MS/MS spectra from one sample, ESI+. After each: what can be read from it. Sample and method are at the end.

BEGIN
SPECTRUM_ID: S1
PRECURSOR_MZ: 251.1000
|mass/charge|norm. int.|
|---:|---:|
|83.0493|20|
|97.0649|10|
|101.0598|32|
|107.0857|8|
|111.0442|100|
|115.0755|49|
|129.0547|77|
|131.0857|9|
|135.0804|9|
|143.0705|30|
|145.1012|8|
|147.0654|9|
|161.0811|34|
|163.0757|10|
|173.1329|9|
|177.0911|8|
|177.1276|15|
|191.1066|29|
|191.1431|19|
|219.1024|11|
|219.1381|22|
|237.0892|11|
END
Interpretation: Fragments with one fitting formula: 161.0811 C7H13O4+, 147.0654 C6H11O4+, 143.0705 C7H11O3+, 129.0547 C6H9O3+, 115.0755 C6H11O2+, 111.0442 C6H7O2+, 101.0598 C5H9O2+, 97.0649 C6H9O+, 83.0493 C5H7O+. Retention time: 9.4 min.

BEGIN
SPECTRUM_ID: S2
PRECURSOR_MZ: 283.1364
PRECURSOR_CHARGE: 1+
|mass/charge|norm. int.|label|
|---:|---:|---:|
|81.0702|28|C6H9+|
|93.0701|20|C7H9+ loss of C8H14O3S|
|95.0855|31|C7H11+ loss of C8H12O3S|
|105.0699|19|C8H9+ loss of C7H14O3S|
|107.0857|24|C8H11+ loss of C7H12O3S|
|110.0602|99||
|119.0859|19|C9H11+ loss of C6H12O3S|
|121.1013|25|C9H13+ loss of C6H10O3S|
|127.0866|51||
|131.0858|24|C10H11+ loss of C5H12O3S|
|145.1014|28|C11H13+ loss of C4H10O3S|
|149.0968|21|C10H13O+ loss of C5H10O2S|
|159.1169|21|C12H15+ loss of C3H8O3S|
|173.0962|27|C12H13O+ loss of C3H10O2S|
|173.1328|22|C13H17+ loss of C2H6O3S|
|191.1066|37|C12H15O2+ loss of C3H8OS|
|205.1227|23|C13H17O2+ loss of C2H6OS|
|219.1377|22|C14H19O2+ loss of CH4OS|
|251.1310|20||
|251.1642|32|C15H23O3+ loss of S|
|265.1341|24||
|283.1339|100|precursor|
END
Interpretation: C15H23O3S+; most likely C15H22O3S as [M+H]+. No structure assigned. A better scan would help confirm this. Retention time: 9.4 min.
Candidates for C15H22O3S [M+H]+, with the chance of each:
- 0.09 CCC=CCC1C(=O)C=C(SCC)C1CC(=O)OC
- 0.06 COC(=O)C=CC1C2C3(CCC(C)C12C)OCCS3
- 0.03 CCC(=O)OCCSC(=O)C1=CCC2CC1C2(C)C
- 0.82 other

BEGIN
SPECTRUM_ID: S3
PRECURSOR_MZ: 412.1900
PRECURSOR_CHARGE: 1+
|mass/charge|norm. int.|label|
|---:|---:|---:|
|91.0543|5|C7H7+|
|101.0599|2||
|119.0494|75|C8H7O+|
|131.0494|8|C9H7O+|
|133.1017|2||
|135.0804|3||
|145.0648|2||
|149.0600|17|C9H9O2+|
|161.0964|100|C11H13O+|
|173.0964|7|C12H13O+|
|191.1069|22|C12H15O2+|
|209.1176|32|C12H17O3+|
|227.0834|2||
|285.1482|3||
|303.1578|2||
|317.1750|2||
|331.1529|2||
|345.1694|4||
|363.1802|5||
|377.1971|2||
END
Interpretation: Ion formula probably C21H31ClNO5+. A better scan would help confirm this. Retention time: 9.2 min.

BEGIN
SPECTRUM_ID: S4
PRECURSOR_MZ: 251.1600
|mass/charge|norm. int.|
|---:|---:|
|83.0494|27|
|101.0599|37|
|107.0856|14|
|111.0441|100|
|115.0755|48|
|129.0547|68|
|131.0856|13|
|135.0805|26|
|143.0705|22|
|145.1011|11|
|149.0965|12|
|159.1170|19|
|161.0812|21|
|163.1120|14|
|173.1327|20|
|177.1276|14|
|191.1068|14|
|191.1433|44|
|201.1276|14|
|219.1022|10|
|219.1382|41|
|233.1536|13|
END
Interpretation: Fragments with one fitting formula: 161.0812 C7H13O4+, 143.0705 C7H11O3+, 129.0547 C6H9O3+, 115.0755 C6H11O2+, 101.0599 C5H9O2+, 83.0494 C5H7O+. Retention time: 9.4 min.

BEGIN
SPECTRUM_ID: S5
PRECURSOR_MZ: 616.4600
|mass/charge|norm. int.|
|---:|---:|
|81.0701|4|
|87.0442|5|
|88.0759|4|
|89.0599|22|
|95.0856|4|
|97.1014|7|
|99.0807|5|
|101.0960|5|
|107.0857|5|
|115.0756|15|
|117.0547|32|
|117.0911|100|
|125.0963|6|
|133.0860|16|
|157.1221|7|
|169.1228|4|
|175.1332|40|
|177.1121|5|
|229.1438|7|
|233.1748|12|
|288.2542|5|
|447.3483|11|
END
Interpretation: Fragments with one fitting formula: 157.1221 C9H17O2+, 133.0860 C6H13O3+, 125.0963 C8H13O+, 117.0911 C6H13O2+, 117.0547 C5H9O3+, 115.0756 C6H11O2+, 101.0960 C6H13O+, 99.0807 C6H11O+, 97.1014 C7H13+, 89.0599 C4H9O2+, 87.0442 C4H7O2+. Possible markers: 133.0860 (polyethylene glycol unit), 89.0599 (polyethylene glycol unit). Retention time: 9.1 min.

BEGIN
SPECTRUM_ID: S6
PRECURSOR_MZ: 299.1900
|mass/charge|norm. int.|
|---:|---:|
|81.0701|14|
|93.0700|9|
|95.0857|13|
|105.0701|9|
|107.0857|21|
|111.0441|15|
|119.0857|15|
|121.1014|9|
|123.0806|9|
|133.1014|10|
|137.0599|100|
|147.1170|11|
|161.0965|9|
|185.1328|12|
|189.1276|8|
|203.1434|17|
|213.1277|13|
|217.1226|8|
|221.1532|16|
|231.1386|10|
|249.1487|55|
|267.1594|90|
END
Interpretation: Fragments with one fitting formula: 147.1170 C11H15+, 133.1014 C10H13+, 123.0806 C8H11O+, 121.1014 C9H13+, 119.0857 C9H11+, 107.0857 C8H11+, 105.0701 C8H9+, 95.0857 C7H11+, 93.0700 C7H9+, 81.0701 C6H9+. Retention time: 9.2 min.

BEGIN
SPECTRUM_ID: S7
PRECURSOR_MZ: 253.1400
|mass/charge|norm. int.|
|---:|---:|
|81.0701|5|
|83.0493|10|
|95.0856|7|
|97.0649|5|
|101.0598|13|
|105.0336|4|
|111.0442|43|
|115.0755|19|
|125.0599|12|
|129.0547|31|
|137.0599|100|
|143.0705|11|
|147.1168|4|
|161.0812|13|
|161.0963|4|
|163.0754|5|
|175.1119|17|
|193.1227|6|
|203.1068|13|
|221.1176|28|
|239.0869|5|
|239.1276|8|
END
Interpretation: Fragments with one fitting formula: 161.0812 C7H13O4+, 143.0705 C7H11O3+, 129.0547 C6H9O3+, 115.0755 C6H11O2+, 101.0598 C5H9O2+, 97.0649 C6H9O+, 95.0856 C7H11+, 83.0493 C5H7O+. Retention time: 9.4 min.

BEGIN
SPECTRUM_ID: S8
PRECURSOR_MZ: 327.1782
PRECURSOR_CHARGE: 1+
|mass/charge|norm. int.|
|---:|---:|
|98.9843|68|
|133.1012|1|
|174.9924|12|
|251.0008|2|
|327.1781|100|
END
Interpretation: [M+Na]+ of C15H28O6; a weak lead is 6-oxo-6-[2-(2-pentoxyethoxy)ethoxy]hexanoic acid, CCCCCOCCOCCOC(=O)CCCCC(=O)O or something close to it. This ion alone may not settle the call. Retention time: 9.3 min.

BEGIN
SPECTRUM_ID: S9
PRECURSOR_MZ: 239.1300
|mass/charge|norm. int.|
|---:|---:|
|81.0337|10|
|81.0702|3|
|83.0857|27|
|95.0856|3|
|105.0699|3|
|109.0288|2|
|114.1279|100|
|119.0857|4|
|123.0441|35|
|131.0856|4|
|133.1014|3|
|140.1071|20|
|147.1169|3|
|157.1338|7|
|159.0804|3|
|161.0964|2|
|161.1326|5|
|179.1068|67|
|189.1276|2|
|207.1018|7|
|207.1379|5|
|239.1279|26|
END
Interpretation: Fragments with one fitting formula: 83.0857 C6H11+, 81.0337 C5H5O+. Retention time: 9.5 min.

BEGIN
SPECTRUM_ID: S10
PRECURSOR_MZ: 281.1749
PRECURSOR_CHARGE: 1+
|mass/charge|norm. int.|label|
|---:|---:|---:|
|79.0545|4|C6H7+|
|81.0701|7|C6H9+|
|95.0856|4||
|107.0856|13|C8H11+ loss of C8H14O4|
|109.0649|4|C7H9O+ loss of C9H16O3|
|109.1013|4||
|111.0442|11|C6H7O2+ loss of C10H18O2|
|119.0857|5|C9H11+ loss of C7H14O4|
|125.0599|5|C7H9O2+ loss of C9H16O2|
|135.0805|4||
|137.0599|100|C8H9O2+ loss of C8H16O2|
|151.0755|4||
|161.0963|5|C11H13O+ loss of C5H12O3|
|175.1483|7|C13H19+ loss of C3H6O4|
|185.1328|10|C14H17+ loss of C2H8O4|
|203.1433|13|C14H19O+ loss of C2H6O3|
|213.1276|9|C15H17O+ loss of CH8O3|
|221.1177|12|C13H17O3+ loss of C3H8O|
|221.1531|8|C14H21O2+ loss of C2H4O2|
|231.1382|7|C15H19O2+ loss of CH6O2|
|249.1487|36|C15H21O3+ loss of CH4O|
|267.1592|41|C15H23O4+ loss of CH2|
END
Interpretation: C16H25O4+; most likely C16H24O4 as [M+H]+. No structure assigned. Retention time: 9.2 min.

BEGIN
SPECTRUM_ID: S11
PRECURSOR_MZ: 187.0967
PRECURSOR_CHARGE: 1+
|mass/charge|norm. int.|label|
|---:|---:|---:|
|81.0701|2||
|83.0493|15|C5H7O+ loss of C4H8O3|
|83.0856|5|C6H11+ loss of C3H4O4|
|88.0216|20||
|89.0234|5||
|97.0648|2||
|99.0806|9|C6H11O+ loss of C3H4O3|
|101.0597|9|C5H9O2+ loss of C4H6O2|
|103.0390|6|C4H7O3+ loss of C5H8O|
|111.0441|31|C6H7O2+ loss of C3H8O2|
|113.0598|3||
|115.0754|9|C6H11O2+ loss of C3H4O2|
|127.0753|9|C7H11O2+ loss of C2H4O2|
|129.0546|17|C6H9O3+ loss of C3H6O|
|131.0859|4||
|137.0594|2||
|143.0708|3||
|145.1013|5||
|155.0704|100|C8H11O3+ loss of CH4O|
|159.0804|4||
|159.1170|4||
|187.0965|65|precursor|
END
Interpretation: C9H15O4+; most likely C9H14O4 as [M+H]+. No structure assigned. Retention time: 9.3 min.

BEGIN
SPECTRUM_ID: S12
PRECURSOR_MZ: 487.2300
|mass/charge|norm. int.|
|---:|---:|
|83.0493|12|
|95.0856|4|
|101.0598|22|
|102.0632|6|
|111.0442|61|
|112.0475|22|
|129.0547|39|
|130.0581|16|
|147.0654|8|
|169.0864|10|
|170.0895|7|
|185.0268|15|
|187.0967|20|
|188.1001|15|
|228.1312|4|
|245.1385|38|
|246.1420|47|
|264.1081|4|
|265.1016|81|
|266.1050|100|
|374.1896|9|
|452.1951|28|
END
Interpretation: Fragments with one fitting formula: 169.0864 C9H13O3+, 147.0654 C6H11O4+, 129.0547 C6H9O3+, 111.0442 C6H7O2+, 101.0598 C5H9O2+, 83.0493 C5H7O+. Retention time: 9.5 min.

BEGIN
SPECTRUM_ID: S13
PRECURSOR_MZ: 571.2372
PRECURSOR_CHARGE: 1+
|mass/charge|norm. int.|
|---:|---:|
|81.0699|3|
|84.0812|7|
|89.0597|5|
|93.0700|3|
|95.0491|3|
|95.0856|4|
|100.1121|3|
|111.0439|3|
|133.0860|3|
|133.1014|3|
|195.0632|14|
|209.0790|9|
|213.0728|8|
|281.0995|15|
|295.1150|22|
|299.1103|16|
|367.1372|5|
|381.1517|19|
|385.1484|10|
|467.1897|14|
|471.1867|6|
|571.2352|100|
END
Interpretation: Fragments with one fitting formula: 133.1014 C10H13+, 133.0860 C6H13O3+, 111.0439 C6H7O2+, 100.1121 C6H14N+, 95.0856 C7H11+, 95.0491 C6H7O+, 93.0700 C7H9+, 89.0597 C4H9O2+, 84.0812 C5H10N+, 81.0699 C6H9+. Possible markers: 89.0597 (polyethylene glycol unit), 84.0812 (lysine or pipecolate immonium). Retention time: 9.3 min.

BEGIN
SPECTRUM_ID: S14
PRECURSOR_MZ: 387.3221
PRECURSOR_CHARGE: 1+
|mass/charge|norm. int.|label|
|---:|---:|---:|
|97.0761|2||
|115.0867|100|C5H11N2O+|
|116.0707|9|C5H10NO2+|
|133.0971|3||
|141.0658|3||
|333.2903|3||
|351.3010|10|C21H39N2O2+ loss of 2 H2O|
|369.3118|11|C21H41N2O3+ loss of H2O|
|370.2960|2||
|387.3223|6|precursor|
END
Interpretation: [M+H]+ of C21H42N2O4; a weak lead is 3-hydroxyhexadecanoyl ornithine, CCCCCCCCCCCCCC(O)CC(=O)NC(CCCN)C(=O)O or something close to it. Likely class: Carboxylic acids and derivatives. Retention time: 9.4 min.
Candidates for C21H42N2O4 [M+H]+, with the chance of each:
- 0.55 3-hydroxyhexadecanoyl ornithine, CCCCCCCCCCCCCC(O)CC(=O)NC(CCCN)C(=O)O
- 0.45 other

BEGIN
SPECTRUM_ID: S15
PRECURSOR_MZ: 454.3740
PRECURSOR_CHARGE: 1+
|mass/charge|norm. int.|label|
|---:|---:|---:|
|79.0544|8|C6H7+|
|81.0701|14|C6H9+|
|83.0857|15|C6H11+|
|89.0598|100|C4H9O2+|
|93.0700|28|C7H9+|
|95.0856|11|C7H11+|
|97.1013|19|C7H13+|
|99.0442|6|C5H7O2+|
|107.0856|11|C8H11+|
|111.1169|12|C8H15+|
|117.0547|30|C5H9O3+|
|121.1013|10|C9H13+|
|133.0860|77|C6H13O3+|
|149.1327|30|C11H17+|
|167.1433|11|C11H19O+|
|177.1124|14|C8H17O4+|
|183.1381|17|C11H19O2+|
|211.1694|12|C13H23O2+|
|239.1490|71|C10H23O6+|
|315.2324|7||
|419.3369|24|C23H47O6+ loss of H2O + NH3|
|447.3475|6||
END
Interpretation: [M+NH4]+ of C23H48O7; a weak lead is CCCCCCCCCCCOCCOCCOCCOCCOCCOCCO or something close to it. Retention time: 9.5 min.

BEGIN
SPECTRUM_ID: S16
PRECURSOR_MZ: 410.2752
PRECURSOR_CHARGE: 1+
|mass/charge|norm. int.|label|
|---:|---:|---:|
|81.0700|13|C6H9+|
|83.0857|11|C6H11+|
|88.0217|14||
|89.0598|68|C4H9O2+|
|93.0700|9|C7H9+|
|95.0858|12|C7H11+|
|97.1013|17|C7H13+|
|109.1012|9|C8H13+|
|111.1170|15|C8H15+|
|117.0547|80|C5H9O3+|
|121.1015|10|C9H13+|
|133.0861|40|C6H13O3+|
|139.1119|16|C9H15O+|
|177.1126|9|C8H17O4+|
|183.1381|100|C11H19O2+|
|195.1230|79|C8H19O5+|
|223.1168|12||
|301.1433|10||
|315.1601|12||
|361.1644|13||
|393.1895|10||
|393.3242|11||
END
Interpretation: C19H40NO8+; most likely C19H36O8 as [M+NH4]+. No structure assigned. Retention time: 9.4 min.

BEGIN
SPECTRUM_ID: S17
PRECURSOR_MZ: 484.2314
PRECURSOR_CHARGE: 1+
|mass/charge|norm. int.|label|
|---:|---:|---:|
|83.0493|7|C5H7O+|
|101.0598|16|C5H9O2+|
|111.0441|54|C6H7O2+|
|129.0547|28|C6H9O3+|
|147.0652|3||
|169.0861|10|C9H13O3+|
|187.0966|19|C9H15O4+|
|205.0628|2||
|223.0733|2||
|227.1280|4|C12H19O4+|
|245.1385|39|C12H21O5+|
|263.1045|100|C13H20KO3+|
|373.1859|5|C18H29O8+ loss of C4H10KN|
|449.1939|15|C22H34KO7+ loss of H2O + NH3|
END
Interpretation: Ion formula probably C22H39KNO8+. This ion alone may not settle the call. Retention time: 9.5 min.

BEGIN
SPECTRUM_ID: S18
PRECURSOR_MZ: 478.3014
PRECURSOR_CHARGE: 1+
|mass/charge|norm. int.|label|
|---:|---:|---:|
|81.0705|60|C6H9+|
|83.0495|65|C5H7O+|
|87.0445|54|C4H7O2+|
|88.0217|47||
|93.0701|56|C7H9+|
|95.0857|46|C7H11+|
|105.0701|69|C8H9+|
|107.0860|55|C8H11+|
|109.0648|59|C7H9O+|
|111.0443|54|C6H7O2+|
|119.0857|66|C9H11+|
|121.0649|46|C8H9O+|
|133.1010|56|C10H13+|
|135.0804|74|C9H11O+|
|187.0760|71|C12H11O2+|
|209.1174|91|C12H17O3+|
|215.1284|96|C11H19O4+|
|275.1647|75||
|355.1540|48||
|356.1457|72||
|429.1904|60||
|442.3184|100||
END
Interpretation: Ion formula probably C23H44NO9+. A better scan would help confirm this. Retention time: 9.2 min.

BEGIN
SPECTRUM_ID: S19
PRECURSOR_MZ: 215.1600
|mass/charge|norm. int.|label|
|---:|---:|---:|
|83.0857|37|C6H11+ loss of C5H12N2S|
|88.0216|25|C3H6NS+ loss of C8H17N|
|116.0529|100|C5H10NS+ loss of C6H13N|
|142.0686|10|C7H12NS+ loss of C4H11N|
|215.1580|57|precursor|
END
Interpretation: C11H23N2S+; most likely C11H22N2S as [M+H]+. No structure assigned. Retention time: 9.2 min.

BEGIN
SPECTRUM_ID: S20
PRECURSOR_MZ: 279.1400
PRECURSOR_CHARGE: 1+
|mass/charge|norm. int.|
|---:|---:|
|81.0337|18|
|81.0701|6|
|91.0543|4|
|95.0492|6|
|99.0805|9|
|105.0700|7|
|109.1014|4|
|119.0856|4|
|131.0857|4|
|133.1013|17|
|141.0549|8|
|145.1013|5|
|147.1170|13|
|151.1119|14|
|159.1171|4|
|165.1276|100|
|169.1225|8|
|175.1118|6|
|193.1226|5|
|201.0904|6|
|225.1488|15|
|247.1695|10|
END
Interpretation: Fragments with one fitting formula: 169.1225 C10H17O2+, 165.1276 C11H17O+, 151.1119 C10H15O+, 147.1170 C11H15+, 133.1013 C10H13+, 105.0700 C8H9+, 99.0805 C6H11O+, 95.0492 C6H7O+, 81.0701 C6H9+, 81.0337 C5H5O+. Retention time: 9.5 min.

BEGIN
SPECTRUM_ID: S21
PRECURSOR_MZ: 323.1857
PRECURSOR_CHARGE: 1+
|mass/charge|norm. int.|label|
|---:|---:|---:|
|131.0857|22|C10H11+ loss of C8H16O5|
|143.0856|12|C11H11+ loss of C7H16O5|
|145.1015|16|C11H13+ loss of C7H14O5|
|157.1015|14|C12H13+ loss of C6H14O5|
|159.1170|13|C12H15+ loss of C6H12O5|
|171.1171|54|C13H15+ loss of C5H12O5|
|173.1328|28|C13H17+ loss of C5H10O5|
|185.1328|39|C14H17+ loss of C4H10O5|
|187.1484|12|C14H19+ loss of C4H8O5|
|195.1172|21|C15H15+ loss of C3H12O5|
|199.1121|13||
|213.1277|82|C15H17O+ loss of C3H10O4|
|215.1436|36|C15H19O+ loss of C3H8O4|
|217.1227|35|C14H17O2+ loss of C4H10O3|
|231.1382|39|C15H19O2+ loss of C3H8O3|
|241.1228|21|C16H17O2+ loss of C2H10O3|
|245.1540|84|C16H21O2+ loss of C2H6O3|
|247.1697|49|C16H23O2+ loss of C2H4O3|
|259.1331|47|C16H19O3+ loss of C2H8O2|
|273.1488|98|C17H21O3+ loss of CH6O2|
|291.1593|100|C17H23O4+ loss of CH4O|
|323.1843|12|precursor|
END
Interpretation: C18H27O5+; most likely C18H26O5 as [M+H]+. No structure assigned. Retention time: 9.2 min.

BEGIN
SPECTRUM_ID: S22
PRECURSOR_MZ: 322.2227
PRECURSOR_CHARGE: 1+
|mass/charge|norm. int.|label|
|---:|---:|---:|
|83.0493|5|C5H7O+|
|89.0599|16|C4H9O2+|
|97.0649|3||
|99.0805|2||
|107.0705|2||
|111.0442|32|C6H7O2+|
|115.0755|21|C6H11O2+|
|129.0547|12|C6H9O3+ loss of C9H23NO3|
|143.0704|20|C7H11O3+ loss of C8H21NO3|
|145.1225|19|C8H17O2+ loss of C7H15NO4|
|155.0704|28|C8H11O3+ loss of C7H21NO3|
|161.0811|22|C7H13O4+ loss of C8H19NO2|
|163.1330|13|C8H19O3+ loss of C7H13NO3|
|187.0967|100||
|217.1073|7||
|255.1591|4||
|273.1697|3||
|305.1979|3||
END
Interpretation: Ion formula C15H32NO6+; adduct and structure open. Retention time: 9.3 min.

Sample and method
Source given for the study: environmental samples
Instrument: Q Exactive
Material: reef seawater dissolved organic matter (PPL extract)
Setting: coral reef, Moorea
Extract: solid-phase extraction (PPL)
Study: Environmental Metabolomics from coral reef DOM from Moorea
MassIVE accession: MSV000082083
